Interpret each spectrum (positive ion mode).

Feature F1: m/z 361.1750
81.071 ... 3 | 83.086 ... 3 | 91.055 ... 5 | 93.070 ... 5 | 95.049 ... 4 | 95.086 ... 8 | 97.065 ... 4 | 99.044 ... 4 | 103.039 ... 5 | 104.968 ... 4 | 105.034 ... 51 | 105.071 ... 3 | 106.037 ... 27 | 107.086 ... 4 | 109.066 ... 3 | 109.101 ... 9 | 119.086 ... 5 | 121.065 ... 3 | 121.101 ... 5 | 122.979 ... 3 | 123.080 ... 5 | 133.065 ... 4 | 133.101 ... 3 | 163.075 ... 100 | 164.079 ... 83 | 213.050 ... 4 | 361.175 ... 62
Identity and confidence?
Fragments with one fitting formula: 119.086 C9H11+, 109.101 C8H13+, 95.086 C7H11+, 91.055 C7H7+. Formula: undetermined. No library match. Retention 10.4 min.

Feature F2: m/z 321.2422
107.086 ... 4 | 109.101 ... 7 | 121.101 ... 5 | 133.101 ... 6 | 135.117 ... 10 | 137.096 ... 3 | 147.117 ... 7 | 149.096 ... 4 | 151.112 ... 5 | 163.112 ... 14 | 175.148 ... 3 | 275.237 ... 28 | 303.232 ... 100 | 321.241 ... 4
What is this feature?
Likely formula C20H32O3 ([M+H]+, ion C20H33O3+). Retention 10.4 min.

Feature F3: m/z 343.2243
105.034 ... 54 "C7H5O+" | 163.075 ... 81 "C10H11O2+" | 343.224 ... 100 "C20H32NaO3+ (precursor)"
Best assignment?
Tentatively 12,15-Epoxy-13,14-dimethyloctadeca-12,14,16-trienoic acid, CC=Cc1oc(CCCCCCCCCCC(=O)O)c(C)c1C or a related isomer (C20H32O3, [M+Na]+). This ion alone may not settle the call. Retention 10.5 min.

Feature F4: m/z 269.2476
81.071 ... 25 "C6H9+" | 83.086 ... 28 "C6H11+" | 85.065 ... 11 "C5H9O+" | 93.070 ... 8 "C7H9+" | 95.086 ... 43 "C7H11+" | 97.102 ... 20 "C7H13+" | 99.081 ... 7 "C6H11O+" | 107.086 ... 23 "C8H11+" | 109.102 ... 100 "C8H13+" | 111.117 ... 23 "C8H15+" | 121.102 ... 26 "C9H13+" | 123.081 ... 5 "C8H11O+" | 123.117 ... 74 "C9H15+" | 125.096 ... 6 "C8H13O+" | 125.133 ... 4 "C9H17+" | 127.112 ... 25 "C8H15O+" | 135.117 ... 22 "C10H15+" | 137.133 ... 41 "C10H17+" | 149.133 ... 28 | 151.148 ... 16 "C11H19+" | 163.148 ... 23 | 177.164 ... 12 | 191.179 ... 30 "C14H23+ (C3H10O2 lost)" | 193.195 ... 8 "C14H25+ (C3H8O2 lost)" | 228.232 ... 13 | 233.226 ... 18 "C17H29+ (2 H2O lost)" | 251.201 ... 7 | 269.247 ... 21 "C17H33O2+ (precursor)"
Identity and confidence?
Likely formula C17H32O2 ([M+H]+, ion C17H33O2+). Retention 10.5 min.

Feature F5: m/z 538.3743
79.055 ... 30 "C6H7+" | 81.071 ... 55 "C6H9+" | 91.055 ... 54 "C7H7+" | 93.070 ... 52 "C7H9+" | 95.086 ... 48 "C7H11+" | 99.045 ... 45 "C5H7O2+" | 101.060 ... 100 "C5H9O2+" | 105.070 ... 42 "C8H9+" | 107.086 ... 34 "C8H11+" | 117.070 ... 61 "C9H9+" | 119.086 ... 34 "C9H11+" | 121.101 ... 32 "C9H13+" | 129.055 ... 64 "C6H9O3+" | 129.070 ... 48 "C10H9+" | 131.071 ... 44 "C6H11O3+" | 131.086 ... 77 "C10H11+" | 133.101 ... 37 "C10H13+" | 143.086 ... 45 "C11H11+" | 145.101 ... 58 "C11H13+" | 157.101 ... 36 "C12H13+" | 159.117 ... 43 "C12H15+" | 169.101 ... 32 "C13H13+" | 171.117 ... 31 "C13H15+" | 185.132 ... 33 "C14H17+" | 187.148 ... 97 "C14H19+" | 263.180 ... 43 "C20H23+" | 281.190 ... 32 "C20H25O+" | 299.200 ... 32
Best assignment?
Best ion formula, uncertain: C30H52NO7+. Retention 10.6 min.

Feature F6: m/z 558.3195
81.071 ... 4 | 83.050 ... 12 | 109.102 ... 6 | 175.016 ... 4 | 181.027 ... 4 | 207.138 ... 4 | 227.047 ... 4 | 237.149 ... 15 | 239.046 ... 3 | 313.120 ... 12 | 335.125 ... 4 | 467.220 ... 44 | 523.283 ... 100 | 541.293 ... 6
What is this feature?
Mass differences fit H2O + NH3 to 523.283. Fragments with one fitting formula: 109.102 C8H13+, 83.050 C5H7O+. Formula: undetermined. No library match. Retention 10.6 min.

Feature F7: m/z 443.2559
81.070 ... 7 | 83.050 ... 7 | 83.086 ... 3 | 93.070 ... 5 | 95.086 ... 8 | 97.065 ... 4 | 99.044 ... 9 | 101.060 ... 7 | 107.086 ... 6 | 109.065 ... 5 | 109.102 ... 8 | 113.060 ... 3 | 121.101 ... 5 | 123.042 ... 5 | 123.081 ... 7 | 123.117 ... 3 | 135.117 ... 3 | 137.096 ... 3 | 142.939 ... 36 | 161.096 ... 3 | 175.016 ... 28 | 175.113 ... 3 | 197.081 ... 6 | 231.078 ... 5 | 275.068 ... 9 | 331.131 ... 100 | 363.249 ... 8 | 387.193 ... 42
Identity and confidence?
Mass differences fit C4H8 to 387.193. Fragments with one fitting formula: 123.081 C8H11O+, 109.102 C8H13+, 107.086 C8H11+, 101.060 C5H9O2+, 99.044 C5H7O2+, 95.086 C7H11+, 93.070 C7H9+, 83.050 C5H7O+, 81.070 C6H9+. Formula: undetermined. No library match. Retention 10.6 min.

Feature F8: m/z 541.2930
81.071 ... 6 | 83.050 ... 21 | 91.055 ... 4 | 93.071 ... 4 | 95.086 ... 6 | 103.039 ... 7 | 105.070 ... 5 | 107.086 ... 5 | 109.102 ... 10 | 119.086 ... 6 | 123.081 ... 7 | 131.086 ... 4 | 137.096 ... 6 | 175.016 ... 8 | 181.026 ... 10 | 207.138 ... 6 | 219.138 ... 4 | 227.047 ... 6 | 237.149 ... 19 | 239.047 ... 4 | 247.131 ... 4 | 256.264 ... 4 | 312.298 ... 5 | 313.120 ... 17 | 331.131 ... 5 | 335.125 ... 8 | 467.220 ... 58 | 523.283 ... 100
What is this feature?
Mass differences fit H2O to 523.283. Fragments with one fitting formula: 137.096 C9H13O+, 123.081 C8H11O+, 119.086 C9H11+, 109.102 C8H13+, 107.086 C8H11+, 105.070 C8H9+, 103.039 C4H7O3+, 95.086 C7H11+, 83.050 C5H7O+. Tentative formulas, best first: C33H42NaO5+ 0.25. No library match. Retention 10.6 min.

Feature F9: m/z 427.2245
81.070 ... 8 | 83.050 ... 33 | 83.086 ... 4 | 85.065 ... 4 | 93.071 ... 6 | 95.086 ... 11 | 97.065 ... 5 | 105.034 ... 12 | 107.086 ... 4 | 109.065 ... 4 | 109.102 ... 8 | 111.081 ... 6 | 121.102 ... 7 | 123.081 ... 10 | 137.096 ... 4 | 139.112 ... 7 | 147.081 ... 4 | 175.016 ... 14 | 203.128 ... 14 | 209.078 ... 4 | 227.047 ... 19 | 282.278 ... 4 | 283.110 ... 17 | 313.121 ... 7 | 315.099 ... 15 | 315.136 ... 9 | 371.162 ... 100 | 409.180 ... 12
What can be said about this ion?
Mass differences fit C4H8 to 371.162. Tentative formulas, best first: C22H36O6P+ 0.69; C27H32NaO3+ 0.10. The first would be C22H35O6P as [M+H]+. Under C22H36O6P+: fragments: 371.162 C18H28O6P+, 315.136 C15H24O5P+, 313.121 C15H22O5P+, 283.110 C14H20O4P+, 227.047 C10H12O4P+, 175.016 C6H8O4P+, 139.112 C9H15O+, 123.081 C8H11O+, 121.102 C9H13+, 111.081 C7H11O+, 109.102 C8H13+, 105.034 C7H5O+, 97.065 C6H9O+, 95.086 C7H11+, 93.071 C7H9+, 83.050 C5H7O+, 81.070 C6H9+. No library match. Retention 10.7 min.

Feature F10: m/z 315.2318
79.055 ... 9 "C6H7+" | 81.070 ... 17 "C6H9+" | 91.055 ... 17 "C7H7+" | 93.070 ... 11 "C7H9+" | 95.086 ... 12 "C7H11+" | 105.070 ... 11 "C8H9+" | 107.086 ... 9 "C8H11+" | 117.070 ... 49 "C9H9+" | 119.086 ... 13 "C9H11+" | 121.101 ... 9 "C9H13+" | 129.070 ... 10 "C10H9+" | 131.086 ... 31 "C10H11+" | 133.101 ... 12 "C10H13+" | 143.086 ... 10 "C11H11+" | 145.101 ... 28 "C11H13+" | 157.101 ... 10 "C12H13+" | 159.117 ... 22 "C12H15+" | 171.117 ... 13 "C13H15+" | 173.133 ... 23 "C13H17+" | 183.117 ... 9 "C14H15+" | 185.132 ... 12 "C14H17+" | 187.148 ... 13 "C14H19+" | 199.148 ... 14 "C15H19+" | 209.133 ... 9 | 241.195 ... 16 "C18H25+ (C3H6O2 lost)" | 265.195 ... 21 "C20H25+ (CH6O2 lost)" | 283.206 ... 31 "C20H27O+ (CH4O lost)" | 315.232 ... 100 "C21H31O2+ (precursor)"
What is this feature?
A weak lead: FA 20:5;O methyl ester, C21H32O3, [M+H-H2O]+. Retention 10.7 min.

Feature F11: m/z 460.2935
85.102 ... 12 "C6H13+" | 89.060 ... 84 "C4H9O2+" | 95.086 ... 4 | 97.102 ... 3 | 107.071 ... 5 "C4H11O3+" | 119.086 ... 10 "C9H11+" | 133.086 ... 40 "C6H13O3+" | 151.096 ... 4 "C6H15O4+" | 177.112 ... 10 "C8H17O4+" | 195.123 ... 36 "C8H19O5+" | 257.248 ... 5 "C16H33O2+" | 363.310 ... 100 "C20H43O5+ (H3NO3S lost)"
What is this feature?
Likely CCCCCCCCCCCCOCCOCCOCCOCCOS(=O)(=O)O or a close isomer (C20H42O8S, [M+NH4]+). Retention 10.7 min.
Structure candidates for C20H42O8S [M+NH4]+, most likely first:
CCCCCCCCCCCCOCCOCCOCCOCCOS(=O)(=O)O, p=0.75
not listed, p=0.25

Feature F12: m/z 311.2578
79.055 ... 7 "C6H7+" | 81.070 ... 24 "C6H9+" | 83.086 ... 14 "C6H11+" | 93.070 ... 13 "C7H9+" | 95.086 ... 39 "C7H11+" | 97.065 ... 20 "C6H9O+" | 97.102 ... 9 "C7H13+" | 105.070 ... 4 "C8H9+" | 107.086 ... 15 "C8H11+" | 109.102 ... 22 "C8H13+" | 111.081 ... 6 "C7H11O+" | 119.086 ... 7 "C9H11+" | 121.101 ... 37 "C9H13+" | 123.081 ... 6 "C8H11O+" | 123.117 ... 11 "C9H15+" | 133.101 ... 6 "C10H13+" | 135.117 ... 29 "C10H15+" | 137.132 ... 4 | 147.117 ... 7 "C11H15+" | 149.132 ... 10 "C11H17+" | 161.132 ... 9 "C12H17+" | 163.148 ... 4 "C12H19+" | 175.148 ... 11 | 237.110 ... 4 | 257.225 ... 5 | 275.237 ... 31 "C19H31O+ (2 H2O lost)" | 293.247 ... 100 | 311.262 ... 12 "C19H35O3+ (precursor)"
Identity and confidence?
The ion is C19H35O3+. Retention 10.7 min.

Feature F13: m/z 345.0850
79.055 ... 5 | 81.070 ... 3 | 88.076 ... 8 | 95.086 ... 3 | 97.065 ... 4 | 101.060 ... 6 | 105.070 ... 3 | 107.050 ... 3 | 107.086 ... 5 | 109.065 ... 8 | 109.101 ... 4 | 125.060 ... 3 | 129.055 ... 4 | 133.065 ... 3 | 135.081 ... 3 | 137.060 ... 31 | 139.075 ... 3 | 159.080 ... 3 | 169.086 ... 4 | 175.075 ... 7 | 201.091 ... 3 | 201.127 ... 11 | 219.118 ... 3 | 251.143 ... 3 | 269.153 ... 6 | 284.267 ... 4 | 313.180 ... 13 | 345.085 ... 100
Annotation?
Fragments with one fitting formula: 135.081 C9H11O+, 129.055 C6H9O3+, 125.060 C7H9O2+, 109.101 C8H13+, 109.065 C7H9O+, 107.086 C8H11+, 107.050 C7H7O+, 105.070 C8H9+, 101.060 C5H9O2+, 97.065 C6H9O+, 95.086 C7H11+, 88.076 C4H10NO+, 81.070 C6H9+, 79.055 C6H7+. Formula: undetermined. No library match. Retention 10.8 min.

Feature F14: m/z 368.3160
79.055 ... 14 "C6H7+" | 81.071 ... 63 "C6H9+" | 83.086 ... 30 "C6H11+" | 93.070 ... 29 "C7H9+" | 95.086 ... 59 "C7H11+" | 97.102 ... 18 "C7H13+" | 105.070 ... 15 "C8H9+" | 107.086 ... 26 "C8H11+" | 109.102 ... 40 "C8H13+" | 119.086 ... 18 "C9H11+" | 121.101 ... 31 "C9H13+" | 123.117 ... 21 "C9H15+" | 133.101 ... 23 "C10H13+" | 135.117 ... 20 "C10H15+" | 141.128 ... 31 "C9H17O+" | 147.117 ... 18 "C11H15+" | 149.133 ... 19 "C11H17+" | 163.148 ... 17 "C12H19+" | 175.148 ... 37 "C13H19+" | 180.175 ... 15 "C12H22N+" | 193.159 ... 36 "C13H21O+" | 211.169 ... 27 "C13H23O2+" | 212.165 ... 18 "C12H22NO2+" | 226.180 ... 28 "C13H24NO2+" | 228.196 ... 24 "C13H26NO2+" | 315.268 ... 14 "C22H35O+ (2 H2O + NH3 lost)" | 333.279 ... 100 "C22H37O2+ (H2O + NH3 lost)" | 350.307 ... 15 "C22H40NO2+ (H2O lost)"
Identity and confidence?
A weak lead: FA 20:1 amide of glycine, C22H41NO3, [M+H]+. Retention 10.8 min.

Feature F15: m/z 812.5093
109.102 ... 3 | 161.060 ... 14 "C10H9O2+" | 175.112 ... 4 | 177.091 ... 5 "C11H13O2+" | 217.122 ... 99 "C14H17O2+" | 261.149 ... 16 "C16H21O3+" | 325.216 ... 100 "C22H29O2+ (*C(C)(c1ccc(O)c(C(C)(C)C)c1)c1ccc(O)c(C(C)(C)C)c1)" | 367.229 ... 8 "C24H31O3+"
Annotation?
[M+NH4]+ of C50H66O8, probably CC(C)(C)c1cc(C(C)(CC(=O)OCCOC(=O)CC(C)(c2ccc(O)c(C(C)(C)C)c2)c2ccc(O)c(C(C)(C)C)c2)c2ccc(O)c(C(C)(C)C)c2)ccc1O. Likely class: Benzene and substituted derivatives. Retention 11.0 min.
Structure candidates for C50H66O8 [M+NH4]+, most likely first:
CC(C)(C)c1cc(C(C)(CC(=O)OCCOC(=O)CC(C)(c2ccc(O)c(C(C)(C)C)c2)c2ccc(O)c(C(C)(C)C)c2)c2ccc(O)c(C(C)(C)C)c2)ccc1O, p=0.71
not listed, p=0.29

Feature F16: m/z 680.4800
85.102 ... 5 "C6H13+" | 89.060 ... 26 | 109.101 ... 3 | 133.086 ... 14 | 177.113 ... 5 | 327.078 ... 12 "C18H16O4P+" | 383.141 ... 26 "C22H24O4P+" | 439.203 ... 55 "C26H32O4P+" | 495.266 ... 100 "C30H40O4P+" | 512.263 ... 4 | 551.329 ... 54 "C34H48O4P+" | 568.327 ... 4 | 583.443 ... 8 | 600.468 ... 6 | 607.391 ... 53 "C38H56O4P+ (C4H11N lost)" | 663.453 ... 32 "C42H64O4P+ (NH3 lost)"
Best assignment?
Likely Tris(2,4-di-tert-butylphenyl)phosphate, CC(C)(C)c1ccc(OP(=O)(Oc2ccc(C(C)(C)C)cc2C(C)(C)C)Oc2ccc(C(C)(C)C)cc2C(C)(C)C)c(C(C)(C)C)c1 or a close isomer (C42H63O4P, [M+NH4]+). Retention 11.0 min.
Structure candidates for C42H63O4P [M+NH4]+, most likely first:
Tris(2,4-di-tert-butylphenyl)phosphate, CC(C)(C)c1ccc(OP(=O)(Oc2ccc(C(C)(C)C)cc2C(C)(C)C)Oc2ccc(C(C)(C)C)cc2C(C)(C)C)c(C(C)(C)C)c1, p=0.41
not listed, p=0.59

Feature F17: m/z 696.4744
89.060 ... 5 | 95.086 ... 4 | 101.060 ... 3 | 109.102 ... 4 | 133.086 ... 3 | 311.294 ... 15 "C20H39O2+" | 327.078 ... 19 | 381.125 ... 13 "C22H22O4P+" | 383.141 ... 43 "C22H24O4P+" | 437.188 ... 22 | 439.204 ... 57 "C26H32O4P+" | 455.198 ... 22 "C26H32O5P+" | 493.251 ... 26 | 495.266 ... 24 "C30H40O4P+" | 511.261 ... 100 "C30H40O5P+" | 549.315 ... 6 | 551.329 ... 9 "C34H48O4P+" | 567.324 ... 74 "C34H48O5P+" | 605.374 ... 3 | 607.390 ... 4 | 623.386 ... 78 "C38H56O5P+ (C4H11N lost)" | 679.449 ... 63 "C42H64O5P+ (NH3 lost)"
Annotation?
Best ion formula, uncertain: C42H67NO5P+. Retention 11.0 min.

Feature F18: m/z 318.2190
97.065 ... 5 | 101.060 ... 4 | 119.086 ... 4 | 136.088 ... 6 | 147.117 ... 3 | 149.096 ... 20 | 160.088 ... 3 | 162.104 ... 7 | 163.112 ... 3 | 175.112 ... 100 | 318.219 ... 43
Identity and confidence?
Fragments with one fitting formula: 149.096 C10H13O+. Tentative formulas, best first: C16H33NO3P+ 0.29. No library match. Retention 11.0 min.

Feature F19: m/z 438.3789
85.102 ... 7 "C6H13+" | 87.092 ... 18 | 89.060 ... 100 | 95.086 ... 3 | 133.086 ... 75 | 151.097 ... 8 "C6H15O4+" | 177.112 ... 11 | 195.123 ... 5 "C8H19O5+" | 239.149 ... 78 "C10H23O6+" | 421.352 ... 8 "C23H49O6+ (NH3 lost)"
Which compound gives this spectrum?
Likely formula C23H48O6 ([M+NH4]+, ion C23H52NO6+). Likely class: Organooxygen compounds. Retention 11.1 min.
Structure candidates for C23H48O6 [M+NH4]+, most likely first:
2-[2-[2-[2-(2-tridecoxyethoxy)ethoxy]ethoxy]ethoxy]ethanol, CCCCCCCCCCCCCOCCOCCOCCOCCOCCO, p=0.13
CCCCCCCCCCCC(C)OCCOCCOCCOCCOCCO (in silico), p=0.08
CCCCCCCC(CCCCC)OCCOCCOCCOCCOCCO, p=0.03
not listed, p=0.76

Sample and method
Organism: Pseudo-nitzschia antarctica
Mass spectrometer: Q Exactive
Material: cell extract
Method: Q Exactive, positive mode, top5 DDA
Extract: 20% methanol
Title: Pseudonitzschia Cell Extracts 191228
Tags: Pseudo-Nitzschia, Metabolomics, GNPS
